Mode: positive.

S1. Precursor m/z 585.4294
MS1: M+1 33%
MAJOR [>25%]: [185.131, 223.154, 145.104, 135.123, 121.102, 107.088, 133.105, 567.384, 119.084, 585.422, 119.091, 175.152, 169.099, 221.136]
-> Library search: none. No confident formula. Eluted at 186 s. Collision energy 20.

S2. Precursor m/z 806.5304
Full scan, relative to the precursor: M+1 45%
MAJOR [>25%]: [665.512, 387.292, 666.522 [C39H73NO5P+], 806.527 [C45H77NO9P+ (precursor)], 331.264 [C22H35O2+]]
MINOR [<25%]: [667.518, 175.152, 388.291, 332.257 [C21H34NO2+], 289.220, 320.216, 184.074 [C5H15NO4P+], 177.130, 369.276]
-> Tentative composition C45H77NO9P+. (p = 0.78). Eluted at 176 s. Collision energy 20.

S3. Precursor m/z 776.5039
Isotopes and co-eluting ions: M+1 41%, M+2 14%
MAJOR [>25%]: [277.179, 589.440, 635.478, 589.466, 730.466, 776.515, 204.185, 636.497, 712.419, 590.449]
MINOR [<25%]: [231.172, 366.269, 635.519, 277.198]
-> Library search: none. No confident formula. Neutral losses: C2H6O to 730.466. Eluted at 178 s. Collision energy 20.

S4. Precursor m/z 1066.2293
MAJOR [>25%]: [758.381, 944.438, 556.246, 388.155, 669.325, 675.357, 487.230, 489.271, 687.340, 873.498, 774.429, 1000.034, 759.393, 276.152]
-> Reads as multiply charged ion. This ion alone may not settle the call. (p = 0.90) The spectrum may be mixed. Eluted at 178 s. Collision energy 20.

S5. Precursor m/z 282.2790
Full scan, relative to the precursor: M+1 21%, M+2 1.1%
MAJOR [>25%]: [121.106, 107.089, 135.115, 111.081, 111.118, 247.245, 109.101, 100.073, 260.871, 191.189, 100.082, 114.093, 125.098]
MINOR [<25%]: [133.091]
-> Tentative composition C18H36NO+. Much of the strong signal is not assigned to this ion. Eluted at 151 s. Collision energy 20.

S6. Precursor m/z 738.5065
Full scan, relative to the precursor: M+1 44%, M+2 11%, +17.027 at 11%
MAJOR [>25%]: [306.279 [C20H36NO+], 304.263 [C20H34NO+], 337.274 [C21H37O3+], 335.259 [C21H35O3+]]
MINOR [<25%]: [305.266, 307.287, 307.273, 336.255 [C20H34NO3+], 338.282, 338.267, 305.235, 109.100, 306.236, 304.227]
-> Tentatively LNAPE 36:5|LNAPE 18:2/N-18:3, CCC=CCC=CCC=CCCCCCCCC(=O)NCCOP(=O)(O)OCC(O)COC(=O)CCCCCCCC=CCC=CCCCCC or a related isomer (C41H72NO8P, [M+H]+). Likely class: Glycerophospholipids. (p = 0.53). Eluted at 202 s. Collision energy 20.
Chance of each structure for C41H72NO8P [M+H]+: LNAPE 36:5|LNAPE 18:2/N-18:3, CCC=CCC=CCC=CCCCCCCCC(=O)NCCOP(=O)(O)OCC(O)COC(=O)CCCCCCCC=CCC=CCCCCC, p=0.53; none of these, p=0.47

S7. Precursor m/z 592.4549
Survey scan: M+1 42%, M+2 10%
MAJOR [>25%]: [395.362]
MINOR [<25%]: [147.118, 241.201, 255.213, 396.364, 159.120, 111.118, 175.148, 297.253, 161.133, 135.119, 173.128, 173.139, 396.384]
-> Composition C35H62NO6+; not identified further. This scan alone may not settle the call. Eluted at 193 s. Collision energy 20.

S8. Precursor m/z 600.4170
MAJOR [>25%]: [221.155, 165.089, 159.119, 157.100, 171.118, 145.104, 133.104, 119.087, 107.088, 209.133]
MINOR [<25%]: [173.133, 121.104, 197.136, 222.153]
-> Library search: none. No confident formula. Low-mass fragments fit 173.133 C13H17+. Eluted at 184 s. Collision energy 20.

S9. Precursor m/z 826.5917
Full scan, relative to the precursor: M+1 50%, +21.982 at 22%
MAJOR [>25%]: [184.075 [C12H10NO+], 826.591 [C46H85NO9P+ (precursor)]]
MINOR [<25%]: [185.080]
-> Probably PC 38:4;O, C46H84NO9P, as [M+H]+. (p = 0.85). Eluted at 193 s. Collision energy 20.

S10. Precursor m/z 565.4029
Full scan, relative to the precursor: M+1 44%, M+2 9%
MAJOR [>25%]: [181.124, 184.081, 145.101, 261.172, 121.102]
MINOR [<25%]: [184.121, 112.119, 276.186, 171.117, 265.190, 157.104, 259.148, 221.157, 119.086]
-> Tentative composition C40H53O2+. This ion alone may not settle the call. Eluted at 154 s. Collision energy 20.

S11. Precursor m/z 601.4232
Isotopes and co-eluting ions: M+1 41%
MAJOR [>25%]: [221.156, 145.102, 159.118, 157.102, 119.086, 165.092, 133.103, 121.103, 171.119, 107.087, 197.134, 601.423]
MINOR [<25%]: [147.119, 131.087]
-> Composition C40H57O4+; not identified further. This scan alone may not settle the call. Eluted at 163 s. Collision energy 20.

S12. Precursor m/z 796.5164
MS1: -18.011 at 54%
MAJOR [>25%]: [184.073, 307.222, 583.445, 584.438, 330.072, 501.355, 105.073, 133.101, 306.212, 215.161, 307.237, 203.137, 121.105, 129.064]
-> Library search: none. No confident formula. Low-mass fragments fit 133.101 C10H13+. Eluted at 162 s. Collision energy 20.

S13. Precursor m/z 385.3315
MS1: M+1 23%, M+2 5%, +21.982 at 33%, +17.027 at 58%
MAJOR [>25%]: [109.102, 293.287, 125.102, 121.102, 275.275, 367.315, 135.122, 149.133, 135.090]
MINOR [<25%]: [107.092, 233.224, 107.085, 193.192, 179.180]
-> Probably MG 20:1, C23H44O4, as [M+H]+. Much of the strong signal is not assigned to this ion. Eluted at 183 s. Collision energy 20.

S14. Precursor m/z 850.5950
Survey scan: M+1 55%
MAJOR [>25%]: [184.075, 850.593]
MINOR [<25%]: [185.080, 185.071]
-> Ion C48H85NO9P+, likely [M+H]+ of C48H84NO9P; structure open. (p = 0.84). Eluted at 184 s. Collision energy 20.

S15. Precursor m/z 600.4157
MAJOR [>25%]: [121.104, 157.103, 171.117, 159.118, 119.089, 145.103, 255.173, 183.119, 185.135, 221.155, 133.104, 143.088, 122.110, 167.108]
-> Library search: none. No confident formula. Low-mass fragments fit 171.117 C13H15+, 167.108 C10H15O2+, 159.118 C12H15+. Eluted at 157 s. Collision energy 20.

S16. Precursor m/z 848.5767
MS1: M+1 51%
MAJOR [>25%]: [184.075 [C12H10NO+], 848.577 [C48H83NO9P+ (precursor)]]
MINOR [<25%]: [185.079]
-> Probably PC 40:7;O, C48H82NO9P, as [M+H]+. (p = 0.90). Eluted at 172 s. Collision energy 20.

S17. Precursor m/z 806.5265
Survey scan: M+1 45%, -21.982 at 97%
MAJOR [>25%]: [304.261, 405.291, 667.524]
MINOR [<25%]: [305.268 [C17H37O4+], 387.284, 147.103, 668.534, 184.077 [C12H10NO+], 667.497 [C42H67O6+], 331.267, 313.275 [C19H37O3+], 307.226, 337.291 [C25H37+], 213.145 [C10H22NaO3+]]
-> Tentative composition C43H78NNaO9P+. This ion alone may not settle the call. (p = 0.81). Eluted at 200 s. Collision energy 20.

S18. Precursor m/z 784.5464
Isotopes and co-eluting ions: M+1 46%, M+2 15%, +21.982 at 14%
MAJOR [>25%]: [643.529 [C41H71O5+], 387.291 [C25H39O3+], 644.534, 784.542 [C43H79NO9P+ (precursor)]]
MINOR [<25%]: [331.263 [C22H35O2+], 388.293, 645.529, 175.153, 175.143, 303.272, 332.264, 289.229, 332.278, 646.533]
-> Ion C43H79NO9P+, likely [M+H]+ of C43H78NO9P; structure open. (p = 0.81). Eluted at 195 s. Collision energy 20.

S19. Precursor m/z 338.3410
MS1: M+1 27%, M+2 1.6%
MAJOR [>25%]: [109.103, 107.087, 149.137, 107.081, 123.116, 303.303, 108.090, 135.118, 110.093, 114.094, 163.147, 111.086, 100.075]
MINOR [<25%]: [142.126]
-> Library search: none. No confident formula. Neutral losses: H2O + NH3 to 303.303. Low-mass fragments fit 107.081 C3H11N2O2+. Eluted at 203 s. Collision energy 20.

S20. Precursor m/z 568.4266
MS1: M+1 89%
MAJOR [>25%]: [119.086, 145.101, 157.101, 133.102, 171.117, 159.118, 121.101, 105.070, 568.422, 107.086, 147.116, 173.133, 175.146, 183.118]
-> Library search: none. No confident formula. Low-mass fragments fit 173.133 C13H17+, 171.117 C13H15+, 157.101 C12H13+, 145.101 C11H13+, 133.102 C10H13+, 119.086 C9H11+, 107.086 C8H11+, 105.070 C8H9+. Eluted at 210 s. Collision energy 20.

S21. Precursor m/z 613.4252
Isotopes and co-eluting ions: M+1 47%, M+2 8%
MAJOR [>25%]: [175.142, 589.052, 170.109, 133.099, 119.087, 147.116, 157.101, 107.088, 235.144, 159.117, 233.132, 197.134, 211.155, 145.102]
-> Tentative composition C41H57O4+. Much of the strong signal is not assigned to this ion. Eluted at 211 s. Collision energy 20.

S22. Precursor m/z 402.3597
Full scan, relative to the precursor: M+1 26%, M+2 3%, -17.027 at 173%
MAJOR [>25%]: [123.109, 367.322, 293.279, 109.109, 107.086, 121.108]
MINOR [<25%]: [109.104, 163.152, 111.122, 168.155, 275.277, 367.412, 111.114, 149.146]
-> Tentative composition C23H48NO4+. This scan alone may not settle the call. Much of the strong signal is not assigned to this ion. Eluted at 184 s. Collision energy 20.

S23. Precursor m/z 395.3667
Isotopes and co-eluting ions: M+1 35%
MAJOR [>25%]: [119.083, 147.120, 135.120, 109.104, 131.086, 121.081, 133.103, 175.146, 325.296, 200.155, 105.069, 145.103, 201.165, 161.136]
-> Tentative composition C29H47+. The call may need more than this one scan. Much of the strong signal is not assigned to this ion. Eluted at 193 s. Collision energy 20.

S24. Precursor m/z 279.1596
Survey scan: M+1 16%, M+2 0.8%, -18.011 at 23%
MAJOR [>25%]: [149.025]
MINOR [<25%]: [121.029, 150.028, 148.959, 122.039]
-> Composition C16H23O4+; not identified further. This scan alone may not settle the call. Eluted at 189 s. Collision energy 20.

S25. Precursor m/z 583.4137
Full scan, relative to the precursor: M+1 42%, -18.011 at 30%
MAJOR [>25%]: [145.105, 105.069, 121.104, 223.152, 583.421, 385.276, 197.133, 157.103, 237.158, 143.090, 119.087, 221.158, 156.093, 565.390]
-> Tentative composition C40H55O3+. Much of the strong signal is not assigned to this ion. Eluted at 154 s. Collision energy 20.

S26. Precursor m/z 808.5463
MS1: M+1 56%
MAJOR [>25%]: [667.528 [C43H71O5+], 387.288 [C25H39O3+], 668.535 [C39H75NO5P+], 808.553 [C45H79NO9P+ (precursor)]]
MINOR [<25%]: [331.262 [C22H35O2+], 388.294, 179.140, 175.151, 669.517, 389.303 [C25H41O3+], 145.104, 766.502 [C42H73NO9P+ loss of C3H6], 332.269, 460.259 [C26H39NO4P+]]
-> Probably PE 40:6;O, C45H78NO9P, as [M+H]+. (p = 0.80). Eluted at 187 s. Collision energy 20.

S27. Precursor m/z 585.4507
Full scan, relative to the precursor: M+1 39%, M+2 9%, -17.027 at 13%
MAJOR [>25%]: [585.451 [C37H61O5+ (precursor)]]
MINOR [<25%]: [135.118, 145.102 [C11H13+], 121.102, 173.132 [C13H17+], 107.085 [C8H11+], 567.437 [C37H59O4+ loss of H2O], 335.250, 215.180 [C16H23+], 159.115 [C12H15+], 161.137, 147.118 [C11H15+], 119.086 [C9H11+], 307.227 [C19H31O3+]]
-> Tentative composition C37H61O5+. (p = 0.78). Eluted at 213 s. Collision energy 20.

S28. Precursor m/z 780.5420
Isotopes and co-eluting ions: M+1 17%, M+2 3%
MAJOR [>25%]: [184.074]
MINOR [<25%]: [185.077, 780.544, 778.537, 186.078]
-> Probably PC 36:6, C44H76NO8P, as [M+H]+. The selected precursor is its M+2 isotope peak. (p = 0.84). Eluted at 217 s. Collision energy 20.

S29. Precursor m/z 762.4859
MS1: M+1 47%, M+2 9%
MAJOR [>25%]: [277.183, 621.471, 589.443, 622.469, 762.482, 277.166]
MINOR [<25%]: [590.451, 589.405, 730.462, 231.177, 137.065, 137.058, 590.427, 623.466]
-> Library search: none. No confident formula. Neutral losses: CH4O to 730.462, C2H8NO4P to 621.471. Eluted at 168 s. Collision energy 20.

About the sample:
Listed for the study as a whole: Arabidopsis thaliana, Oryza sativa, Solanum melongena, blank sample
Acquired on: Waters XEVO-G2QTOF
Project: A lipidome atlas in MS-DIAL 4 (Plants study)
